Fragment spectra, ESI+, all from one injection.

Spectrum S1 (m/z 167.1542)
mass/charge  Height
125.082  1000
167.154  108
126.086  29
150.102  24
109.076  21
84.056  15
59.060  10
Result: Ion formula probably C10H19N2+. This scan alone may not settle the call. Some main peaks are unassigned, so the spectrum may be mixed. It comes off at 62 s.

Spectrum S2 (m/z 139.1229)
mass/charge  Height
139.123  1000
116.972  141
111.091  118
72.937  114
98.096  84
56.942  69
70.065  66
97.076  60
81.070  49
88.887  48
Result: Ion formula probably C8H15N2+. It comes off at 62 s.

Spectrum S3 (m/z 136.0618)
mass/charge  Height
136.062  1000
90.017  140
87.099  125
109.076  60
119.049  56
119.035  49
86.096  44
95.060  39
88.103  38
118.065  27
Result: Ion formula probably C5H6N5+. It comes off at 62 s.

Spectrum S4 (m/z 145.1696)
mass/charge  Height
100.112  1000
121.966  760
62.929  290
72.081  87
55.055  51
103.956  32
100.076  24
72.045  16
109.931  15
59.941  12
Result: Ion C8H21N2+, likely [M+H]+ of C8H20N2; structure open. Some main peaks are unassigned, so the spectrum may be mixed. It comes off at 62 s.

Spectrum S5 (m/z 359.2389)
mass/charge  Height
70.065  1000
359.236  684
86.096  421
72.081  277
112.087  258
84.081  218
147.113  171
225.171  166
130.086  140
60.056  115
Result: Small ions: 147.113 C6H15N2O2+, 130.086 C6H12NO2+, 112.087 C5H10N3+, 86.096 C5H12N+, 84.081 C5H10N+, 72.081 C4H10N+, 70.065 C4H8N+. Commonly read as 86.096 (leucine or isoleucine immonium), 84.081 (lysine or pipecolate immonium), 70.065 (proline immonium), though other structures fit. Tentative formulas, best first: C15H31N6O4+ (score 0.38, explains 97%). It comes off at 63 s.

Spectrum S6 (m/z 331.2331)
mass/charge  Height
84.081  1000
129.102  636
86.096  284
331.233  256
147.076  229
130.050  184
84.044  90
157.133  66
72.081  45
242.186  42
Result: Tentatively Lys-Ala-Leu, CC(C)CC(NC(=O)C(C)NC(=O)C(N)CCCCN)C(=O)O or a related isomer (C15H30N4O4, [M+H]+). Confidence 0.52. It comes off at 63 s.
Assigned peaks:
- m/z 331.233 C15H31N4O4+ (precursor)
- m/z 242.186 C12H24N3O2+
- m/z 157.133 C8H17N2O+
- m/z 147.076 C5H11N2O3+
- m/z 130.050 C5H8NO3+
- m/z 129.102 C6H13N2O+
- m/z 86.096 C5H12N+
- m/z 84.081 C5H10N+
- m/z 84.044 C4H6NO+
- m/z 72.081 C4H10N+
Chance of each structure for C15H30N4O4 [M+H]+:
- Lys-Ala-Ile, CCC(C)C(NC(=O)C(C)NC(=O)C(N)CCCCN)C(=O)O, p=0.30
- Lys-Ala-Leu, CC(C)CC(NC(=O)C(C)NC(=O)C(N)CCCCN)C(=O)O, p=0.12
- Lys-Ile-Ala, CCC(C)C(NC(=O)C(N)CCCCN)C(=O)NC(C)C(=O)O, p=0.05
- none of these, p=0.53

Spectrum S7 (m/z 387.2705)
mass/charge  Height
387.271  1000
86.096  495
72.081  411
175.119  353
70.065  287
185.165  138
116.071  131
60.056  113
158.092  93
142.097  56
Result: Tentatively VIR, CCC(C)C(NC(=O)C(N)C(C)C)C(=O)NC(CCCN=C(N)N)C(=O)O or a related isomer (C17H34N6O4, [M+H]+). Confidence 0.52. It comes off at 64 s.
Assigned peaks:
- m/z 387.271 C17H35N6O4+ (precursor)
- m/z 185.165 C10H21N2O+
- m/z 175.119 C6H15N4O2+
- m/z 158.092 C6H12N3O2+
- m/z 142.097 C6H12N3O+
- m/z 116.071 C5H10NO2+
- m/z 86.096 C5H12N+
- m/z 72.081 C4H10N+
- m/z 70.065 C4H8N+
Chance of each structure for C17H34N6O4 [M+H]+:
- VIR, CCC(C)C(NC(=O)C(N)C(C)C)C(=O)NC(CCCN=C(N)N)C(=O)O, p=0.18
- valylleucylarginine, CC(C)CC(NC(=O)C(N)C(C)C)C(=O)NC(CCCN=C(N)N)C(=O)O, p=0.10
- none of these, p=0.72

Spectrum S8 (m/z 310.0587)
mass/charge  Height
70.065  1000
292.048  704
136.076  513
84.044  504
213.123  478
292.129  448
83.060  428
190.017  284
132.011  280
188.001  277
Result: Ion formula probably C10H16NO8S+. Confidence 0.65. It comes off at 64 s.
Assigned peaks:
- m/z 292.048 C10H14NO7S+
- m/z 190.017 C6H8NO4S+
- m/z 188.001 C6H6NO4S+
- m/z 136.076 C8H10NO+
- m/z 132.011 C4H6NO2S+
- m/z 84.044 C4H6NO+
- m/z 70.065 C4H8N+

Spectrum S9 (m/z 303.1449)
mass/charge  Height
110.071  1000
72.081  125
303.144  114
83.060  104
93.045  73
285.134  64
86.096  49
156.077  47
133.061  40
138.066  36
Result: Tentatively Histidinyl-Phenylalanine, NC(Cc1cnc[nH]1)C(=O)NC(Cc1ccccc1)C(=O)O or a related isomer (C15H18N4O3, [M+H]+). Likely class: Carboxylic acids and derivatives. Confidence 0.52. It comes off at 65 s.
Assigned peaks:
- m/z 303.144 C15H19N4O3+ (precursor)
- m/z 285.134 C15H17N4O2+
- m/z 156.077 C6H10N3O2+
- m/z 133.061 C4H9N2O3+
- m/z 110.071 C5H8N3+
- m/z 93.045 C5H5N2+
- m/z 86.096 C5H12N+
- m/z 83.060 C4H7N2+
- m/z 72.081 C4H10N+
Chance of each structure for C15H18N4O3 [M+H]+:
- Histidinyl-Phenylalanine, NC(Cc1cnc[nH]1)C(=O)NC(Cc1ccccc1)C(=O)O, p=0.34
- Phe-his, NC(Cc1ccccc1)C(=O)NC(Cc1cnc[nH]1)C(=O)O, p=0.05
- none of these, p=0.61

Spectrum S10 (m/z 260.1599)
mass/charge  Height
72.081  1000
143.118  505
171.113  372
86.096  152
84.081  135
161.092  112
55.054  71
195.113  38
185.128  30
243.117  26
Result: [M+H]+ of C11H21N3O4; probably Val-Ala-Ala, CC(NC(=O)C(C)NC(=O)C(N)C(C)C)C(=O)O or a near isomer. Confidence 0.70. It comes off at 65 s.
Assigned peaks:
- m/z 171.113 C8H15N2O2+
- m/z 161.092 C6H13N2O3+
- m/z 143.118 C7H15N2O+
- m/z 86.096 C5H12N+
- m/z 84.081 C5H10N+
- m/z 72.081 C4H10N+
- m/z 55.054 C4H7+
Chance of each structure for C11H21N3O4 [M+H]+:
- Val-Ala-Ala, CC(NC(=O)C(C)NC(=O)C(N)C(C)C)C(=O)O, p=0.70
- none of these, p=0.30

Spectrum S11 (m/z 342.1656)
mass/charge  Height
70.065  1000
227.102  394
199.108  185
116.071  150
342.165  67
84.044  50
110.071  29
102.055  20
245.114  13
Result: [M+H]+ of C15H23N3O6; probably Pro-Glu-Pro, O=C(O)CCC(NC(=O)C1CCCN1)C(=O)N1CCCC1C(=O)O or a near isomer. Confidence 0.73. It comes off at 65 s.
Assigned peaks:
- m/z 342.165 C15H24N3O6+ (precursor)
- m/z 227.102 C10H15N2O4+
- m/z 199.108 C9H15N2O3+
- m/z 116.071 C5H10NO2+
- m/z 84.044 C4H6NO+
- m/z 70.065 C4H8N+
Chance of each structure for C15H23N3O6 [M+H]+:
- Pro-Glu-Pro, O=C(O)CCC(NC(=O)C1CCCN1)C(=O)N1CCCC1C(=O)O, p=0.73
- none of these, p=0.27

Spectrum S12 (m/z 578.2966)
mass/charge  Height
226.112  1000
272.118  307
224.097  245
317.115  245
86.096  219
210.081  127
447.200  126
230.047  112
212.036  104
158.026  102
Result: Small ions: 86.096 C5H12N+. Commonly read as 86.096 (leucine or isoleucine immonium), though other structures fit. It comes off at 66 s.

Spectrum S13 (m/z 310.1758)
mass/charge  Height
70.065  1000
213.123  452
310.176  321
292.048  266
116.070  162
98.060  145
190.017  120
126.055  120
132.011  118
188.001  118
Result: [M+H]+ of C15H23N3O4; probably Pro-Pro-Pro, O=C(O)C1CCCN1C(=O)C1CCCN1C(=O)C1CCCN1 or a near isomer. Confidence 0.76. It comes off at 67 s.
Assigned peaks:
- m/z 310.176 C15H24N3O4+ (precursor)
- m/z 213.123 C10H17N2O3+
- m/z 126.055 C6H8NO2+
- m/z 116.070 C5H10NO2+
- m/z 98.060 C5H8NO+
- m/z 70.065 C4H8N+
Chance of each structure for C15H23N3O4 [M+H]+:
- Pro-Pro-Pro, O=C(O)C1CCCN1C(=O)C1CCCN1C(=O)C1CCCN1, p=0.76
- none of these, p=0.24

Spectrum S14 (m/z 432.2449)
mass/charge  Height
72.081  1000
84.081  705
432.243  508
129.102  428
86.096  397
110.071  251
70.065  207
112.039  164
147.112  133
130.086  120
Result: Ion formula probably C18H34N5O7+. Confidence 0.66. It comes off at 68 s.
Assigned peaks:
- m/z 432.243 C18H34N5O7+ (precursor)
- m/z 147.112 C6H15N2O2+
- m/z 130.086 C6H12NO2+
- m/z 129.102 C6H13N2O+
- m/z 112.039 C5H6NO2+
- m/z 110.071 C5H8N3+
- m/z 86.096 C5H12N+
- m/z 84.081 C5H10N+
- m/z 72.081 C4H10N+
- m/z 70.065 C4H8N+

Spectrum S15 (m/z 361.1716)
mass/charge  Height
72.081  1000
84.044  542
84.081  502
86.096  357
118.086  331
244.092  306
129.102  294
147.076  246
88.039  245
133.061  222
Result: Tentatively Asp-Gln-Val, CC(C)C(NC(=O)C(CCC(N)=O)NC(=O)C(N)CC(=O)O)C(=O)O or a related isomer (C14H24N4O7, [M+H]+). Confidence 0.51. It comes off at 68 s.
Assigned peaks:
- m/z 244.092 C9H14N3O5+
- m/z 147.076 C5H11N2O3+
- m/z 133.061 C4H9N2O3+
- m/z 129.102 C6H13N2O+
- m/z 118.086 C5H12NO2+
- m/z 88.039 C3H6NO2+
- m/z 86.096 C5H12N+
- m/z 84.081 C5H10N+
- m/z 84.044 C4H6NO+
- m/z 72.081 C4H10N+

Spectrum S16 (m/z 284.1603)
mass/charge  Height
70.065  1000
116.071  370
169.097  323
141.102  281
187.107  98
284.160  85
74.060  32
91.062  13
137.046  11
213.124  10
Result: [M+H]+ of C13H21N3O4; probably Pro-Ala-Pro, CC(NC(=O)C1CCCN1)C(=O)N1CCCC1C(=O)O or a near isomer. Confidence 0.73. It comes off at 68 s.
Assigned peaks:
- m/z 284.160 C13H22N3O4+ (precursor)
- m/z 187.107 C8H15N2O3+
- m/z 169.097 C8H13N2O2+
- m/z 141.102 C7H13N2O+
- m/z 116.071 C5H10NO2+
- m/z 70.065 C4H8N+
Chance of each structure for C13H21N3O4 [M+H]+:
- Pro-Ala-Pro, CC(NC(=O)C1CCCN1)C(=O)N1CCCC1C(=O)O, p=0.73
- Ala-Pro-Pro, CC(N)C(=O)N1CCCC1C(=O)N1CCCC1C(=O)O, p=0.04
- none of these, p=0.23

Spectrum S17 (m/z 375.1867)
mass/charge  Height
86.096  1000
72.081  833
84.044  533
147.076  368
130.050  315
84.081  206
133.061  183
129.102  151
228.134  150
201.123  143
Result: Tentatively Leu-Asp-Gln, CC(C)CC(N)C(=O)NC(CC(=O)O)C(=O)NC(CCC(N)=O)C(=O)O or a related isomer (C15H26N4O7, [M+H]+). Confidence 0.52. It comes off at 70 s.
Assigned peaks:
- m/z 228.134 C10H18N3O3+
- m/z 201.123 C9H17N2O3+
- m/z 147.076 C5H11N2O3+
- m/z 133.061 C4H9N2O3+
- m/z 130.050 C5H8NO3+
- m/z 129.102 C6H13N2O+
- m/z 86.096 C5H12N+
- m/z 84.081 C5H10N+
- m/z 84.044 C4H6NO+
- m/z 72.081 C4H10N+
Chance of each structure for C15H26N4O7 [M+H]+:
- Leu-Asp-Gln, CC(C)CC(N)C(=O)NC(CC(=O)O)C(=O)NC(CCC(N)=O)C(=O)O, p=0.16
- none of these, p=0.84

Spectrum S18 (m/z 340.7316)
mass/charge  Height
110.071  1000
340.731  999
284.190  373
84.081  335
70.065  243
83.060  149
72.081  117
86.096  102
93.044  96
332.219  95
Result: Small ions: 110.071 C5H8N3+, 93.044 C5H5N2+, 86.096 C5H12N+, 84.081 C5H10N+, 83.060 C4H7N2+, 72.081 C4H10N+, 70.065 C4H8N+. Commonly read as 110.071 (histidine immonium), 84.081 (lysine or pipecolate immonium), 70.065 (proline immonium), though other structures fit. It comes off at 70 s.

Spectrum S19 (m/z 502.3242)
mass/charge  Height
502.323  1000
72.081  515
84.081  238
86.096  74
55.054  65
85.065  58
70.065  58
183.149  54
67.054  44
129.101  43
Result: Small ions: 86.096 C5H12N+, 85.065 C5H9O+, 84.081 C5H10N+, 72.081 C4H10N+, 70.065 C4H8N+, 67.054 C5H7+, 55.054 C4H7+. Commonly read as 84.081 (lysine or pipecolate immonium), though other structures fit. It comes off at 72 s.

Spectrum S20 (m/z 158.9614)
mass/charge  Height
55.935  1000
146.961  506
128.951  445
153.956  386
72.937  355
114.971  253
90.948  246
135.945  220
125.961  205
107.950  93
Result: Likely inorganic or metal-containing ion. Confidence 0.80. It comes off at 72 s.

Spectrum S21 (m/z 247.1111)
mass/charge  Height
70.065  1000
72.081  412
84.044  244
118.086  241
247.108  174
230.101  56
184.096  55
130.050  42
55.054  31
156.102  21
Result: [M+H]+ of C10H18N2O3S; probably Prolyl-Methionine, CSCCC(NC(=O)C1CCCN1)C(=O)O or a near isomer. Confidence 0.71. It comes off at 75 s.
Assigned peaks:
- m/z 247.108 C10H19N2O3S+ (precursor)
- m/z 184.096 C9H14NO3+
- m/z 130.050 C5H8NO3+
- m/z 118.086 C5H12NO2+
- m/z 84.044 C4H6NO+
- m/z 72.081 C4H10N+
- m/z 70.065 C4H8N+
Chance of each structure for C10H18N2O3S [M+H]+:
- Prolyl-Methionine, CSCCC(NC(=O)C1CCCN1)C(=O)O, p=0.71
- none of these, p=0.29

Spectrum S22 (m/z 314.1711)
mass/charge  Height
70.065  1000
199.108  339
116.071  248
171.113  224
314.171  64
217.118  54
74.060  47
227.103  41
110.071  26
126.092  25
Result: [M+H]+ of C14H23N3O5; probably Thr-Pro-Pro, CC(O)C(N)C(=O)N1CCCC1C(=O)N1CCCC1C(=O)O or a near isomer. Likely class: Polypeptides. Confidence 0.75. It comes off at 75 s.
Assigned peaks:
- m/z 314.171 C14H24N3O5+ (precursor)
- m/z 227.103 C10H15N2O4+
- m/z 217.118 C9H17N2O4+
- m/z 199.108 C9H15N2O3+
- m/z 171.113 C8H15N2O2+
- m/z 116.071 C5H10NO2+
- m/z 74.060 C3H8NO+
- m/z 70.065 C4H8N+
Chance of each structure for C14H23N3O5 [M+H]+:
- Thr-Pro-Pro, CC(O)C(N)C(=O)N1CCCC1C(=O)N1CCCC1C(=O)O, p=0.75
- none of these, p=0.25

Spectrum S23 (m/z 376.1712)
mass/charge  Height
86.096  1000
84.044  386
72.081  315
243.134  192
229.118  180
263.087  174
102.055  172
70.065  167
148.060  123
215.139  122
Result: Tentatively Ile-Glu-Asp, CCC(C)C(N)C(=O)NC(CCC(=O)O)C(=O)NC(CC(=O)O)C(=O)O or a related isomer (C15H25N3O8, [M+H]+). Confidence 0.52. It comes off at 75 s.
Assigned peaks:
- m/z 263.087 C9H15N2O7+
- m/z 243.134 C11H19N2O4+
- m/z 229.118 C10H17N2O4+
- m/z 215.139 C10H19N2O3+
- m/z 148.060 C5H10NO4+
- m/z 102.055 C4H8NO2+
- m/z 86.096 C5H12N+
- m/z 84.044 C4H6NO+
- m/z 72.081 C4H10N+
- m/z 70.065 C4H8N+
Chance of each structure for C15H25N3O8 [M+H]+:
- Ile-Glu-Asp, CCC(C)C(N)C(=O)NC(CCC(=O)O)C(=O)NC(CC(=O)O)C(=O)O, p=0.33
- Leu-Glu-Asp, CC(C)CC(N)C(=O)NC(CCC(=O)O)C(=O)NC(CC(=O)O)C(=O)O, p=0.05
- none of these, p=0.62

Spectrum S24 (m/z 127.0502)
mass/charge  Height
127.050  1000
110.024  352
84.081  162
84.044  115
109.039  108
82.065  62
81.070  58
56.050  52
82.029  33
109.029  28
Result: Likely Thymine, Cc1cnc(O)nc1O (C5H6N2O2, [M+H]+). Confidence 0.87. It comes off at 79 s.
Assigned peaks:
- m/z 127.050 C5H7N2O2+ (precursor)
- m/z 110.024 C5H4NO2+
- m/z 109.039 C5H5N2O+
- m/z 84.044 C4H6NO+
- m/z 82.029 C4H4NO+
- m/z 56.050 C3H6N+
Chance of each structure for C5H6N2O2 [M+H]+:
- Thymine, Cc1cnc(O)nc1O, p=0.87
- none of these, p=0.13

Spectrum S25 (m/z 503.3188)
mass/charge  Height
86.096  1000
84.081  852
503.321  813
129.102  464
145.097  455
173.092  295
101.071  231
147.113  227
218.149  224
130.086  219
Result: Ion C22H43N6O7+, likely [M+H]+ of C22H42N6O7; structure open. Confidence 0.84. It comes off at 79 s.
Assigned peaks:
- m/z 503.321 C22H43N6O7+ (precursor)
- m/z 218.149 C9H20N3O3+
- m/z 173.092 C7H13N2O3+
- m/z 147.113 C6H15N2O2+
- m/z 145.097 C6H13N2O2+
- m/z 130.086 C6H12NO2+
- m/z 129.102 C6H13N2O+
- m/z 101.071 C4H9N2O+
- m/z 86.096 C5H12N+
- m/z 84.081 C5H10N+

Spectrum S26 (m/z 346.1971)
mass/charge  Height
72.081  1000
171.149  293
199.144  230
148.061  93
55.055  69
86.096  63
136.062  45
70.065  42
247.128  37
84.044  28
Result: Tentatively Val-Val-Glu, CC(C)C(N)C(=O)NC(C(=O)NC(CCC(=O)O)C(=O)O)C(C)C or a related isomer (C15H27N3O6, [M+H]+). Confidence 0.64. It comes off at 80 s.
Assigned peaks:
- m/z 199.144 C10H19N2O2+
- m/z 171.149 C9H19N2O+
- m/z 148.061 C5H10NO4+
- m/z 86.096 C5H12N+
- m/z 72.081 C4H10N+
- m/z 70.065 C4H8N+
- m/z 55.055 C4H7+
Chance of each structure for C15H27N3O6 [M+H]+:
- Val-Val-Glu, CC(C)C(N)C(=O)NC(C(=O)NC(CCC(=O)O)C(=O)O)C(C)C, p=0.64
- none of these, p=0.36

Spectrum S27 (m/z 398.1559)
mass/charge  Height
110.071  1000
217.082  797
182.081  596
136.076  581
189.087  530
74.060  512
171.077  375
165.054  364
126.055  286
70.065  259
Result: Tentatively Thr-Asp-Tyr, CC(O)C(N)C(=O)NC(CC(=O)O)C(=O)NC(Cc1ccc(O)cc1)C(=O)O or a related isomer (C17H23N3O8, [M+H]+). Confidence 0.55. It comes off at 83 s.
Assigned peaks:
- m/z 217.082 C8H13N2O5+
- m/z 189.087 C7H13N2O4+
- m/z 182.081 C9H12NO3+
- m/z 171.077 C7H11N2O3+
- m/z 165.054 C9H9O3+
- m/z 136.076 C8H10NO+
- m/z 126.055 C6H8NO2+
- m/z 110.071 C5H8N3+
- m/z 74.060 C3H8NO+
- m/z 70.065 C4H8N+
Chance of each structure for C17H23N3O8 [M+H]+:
- Thr-Asp-Tyr, CC(O)C(N)C(=O)NC(CC(=O)O)C(=O)NC(Cc1ccc(O)cc1)C(=O)O, p=0.55
- none of these, p=0.45

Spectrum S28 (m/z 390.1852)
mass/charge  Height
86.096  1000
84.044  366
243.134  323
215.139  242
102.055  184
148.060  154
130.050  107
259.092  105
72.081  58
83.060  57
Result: Tentatively Leu-Glu-Glu, CC(C)CC(N)C(=O)NC(CCC(=O)O)C(=O)NC(CCC(=O)O)C(=O)O or a related isomer (C16H27N3O8, [M+H]+). Confidence 0.52. It comes off at 85 s.
Assigned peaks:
- m/z 259.092 C10H15N2O6+
- m/z 243.134 C11H19N2O4+
- m/z 215.139 C10H19N2O3+
- m/z 148.060 C5H10NO4+
- m/z 130.050 C5H8NO3+
- m/z 102.055 C4H8NO2+
- m/z 86.096 C5H12N+
- m/z 84.044 C4H6NO+
- m/z 83.060 C4H7N2+
- m/z 72.081 C4H10N+
Chance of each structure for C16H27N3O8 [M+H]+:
- Leu-Glu-Glu, CC(C)CC(N)C(=O)NC(CCC(=O)O)C(=O)NC(CCC(=O)O)C(=O)O, p=0.40
- Ile-Glu-Glu, CCC(C)C(N)C(=O)NC(CCC(=O)O)C(=O)NC(CCC(=O)O)C(=O)O, p=0.06
- none of these, p=0.54

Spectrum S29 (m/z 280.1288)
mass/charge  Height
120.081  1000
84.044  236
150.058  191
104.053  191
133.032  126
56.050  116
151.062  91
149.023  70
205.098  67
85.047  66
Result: Tentatively Phe-Gly-Gly, NC(Cc1ccccc1)C(=O)NCC(=O)NCC(=O)O or a related isomer (C13H17N3O4, [M+H]+). This scan alone may not settle the call. Confidence 0.67. It comes off at 86 s.
Assigned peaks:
- m/z 205.098 C11H13N2O2+
- m/z 149.023 C8H5O3+
- m/z 120.081 C8H10N+
- m/z 84.044 C4H6NO+
- m/z 56.050 C3H6N+
Chance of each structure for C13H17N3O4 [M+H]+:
- Phe-Gly-Gly, NC(Cc1ccccc1)C(=O)NCC(=O)NCC(=O)O, p=0.67
- none of these, p=0.33

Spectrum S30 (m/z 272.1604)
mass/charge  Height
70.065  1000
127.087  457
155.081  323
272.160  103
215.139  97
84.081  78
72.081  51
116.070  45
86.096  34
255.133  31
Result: Tentatively Gly-Pro-Val, CC(C)C(NC(=O)C1CCCN1C(=O)CN)C(=O)O or a related isomer (C12H21N3O4, [M+H]+). Confidence 0.68. It comes off at 90 s.
Assigned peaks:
- m/z 272.160 C12H22N3O4+ (precursor)
- m/z 215.139 C10H19N2O3+
- m/z 155.081 C7H11N2O2+
- m/z 127.087 C6H11N2O+
- m/z 116.070 C5H10NO2+
- m/z 84.081 C5H10N+
- m/z 72.081 C4H10N+
- m/z 70.065 C4H8N+
Chance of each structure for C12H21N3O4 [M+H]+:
- Gly-Pro-Val, CC(C)C(NC(=O)C1CCCN1C(=O)CN)C(=O)O, p=0.68
- none of these, p=0.32

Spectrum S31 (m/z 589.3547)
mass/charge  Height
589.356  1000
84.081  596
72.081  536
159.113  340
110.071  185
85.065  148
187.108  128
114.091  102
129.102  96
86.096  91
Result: Ion formula probably C26H49N6O9+. This ion alone may not settle the call. Confidence 0.51. It comes off at 90 s.
Assigned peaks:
- m/z 589.356 C26H49N6O9+ (precursor)
- m/z 187.108 C8H15N2O3+
- m/z 159.113 C7H15N2O2+
- m/z 129.102 C6H13N2O+
- m/z 114.091 C6H12NO+
- m/z 110.071 C5H8N3+
- m/z 86.096 C5H12N+
- m/z 85.065 C5H9O+
- m/z 84.081 C5H10N+
- m/z 72.081 C4H10N+

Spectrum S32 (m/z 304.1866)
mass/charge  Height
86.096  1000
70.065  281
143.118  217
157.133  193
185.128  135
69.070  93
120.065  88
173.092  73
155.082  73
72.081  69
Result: Ion C13H26N3O5+, likely [M+H]+ of C13H25N3O5; structure open. Confidence 0.94. It comes off at 90 s.
Assigned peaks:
- m/z 185.128 C9H17N2O2+
- m/z 173.092 C7H13N2O3+
- m/z 157.133 C8H17N2O+
- m/z 155.082 C7H11N2O2+
- m/z 143.118 C7H15N2O+
- m/z 120.065 C4H10NO3+
- m/z 86.096 C5H12N+
- m/z 72.081 C4H10N+
- m/z 70.065 C4H8N+
- m/z 69.070 C5H9+
Chance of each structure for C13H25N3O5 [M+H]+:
- Ile-Ala-Thr, CCC(C)C(N)C(=O)NC(C)C(=O)NC(C(=O)O)C(C)O, p=0.23
- Ile-Thr-Ala, CCC(C)C(N)C(=O)NC(C(=O)NC(C)C(=O)O)C(C)O, p=0.04
- none of these, p=0.73

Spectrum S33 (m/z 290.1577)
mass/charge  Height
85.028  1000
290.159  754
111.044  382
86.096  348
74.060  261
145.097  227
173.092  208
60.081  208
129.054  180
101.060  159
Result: Small ions: 145.097 C6H13N2O2+, 129.054 C6H9O3+, 86.096 C5H12N+, 85.028 C4H5O2+, 74.060 C3H8NO+, 60.081 C3H10N+. Commonly read as 86.096 (leucine or isoleucine immonium), 85.028 (the acylcarnitine marker), though other structures fit. It comes off at 92 s.

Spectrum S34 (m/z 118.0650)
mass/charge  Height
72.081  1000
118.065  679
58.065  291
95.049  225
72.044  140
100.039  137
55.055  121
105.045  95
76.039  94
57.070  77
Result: Ion formula probably C8H8N+. It comes off at 93 s.

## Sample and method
Sample origin: Mus musculus
Mass spectrometer: Q Exactive
Material: duodenum
Extract: 70% methanol
Genotype: wild type
Dataset: BAAT knockout mouse metabolome
Keywords: Mouse, bile acid, BAAT
Accession: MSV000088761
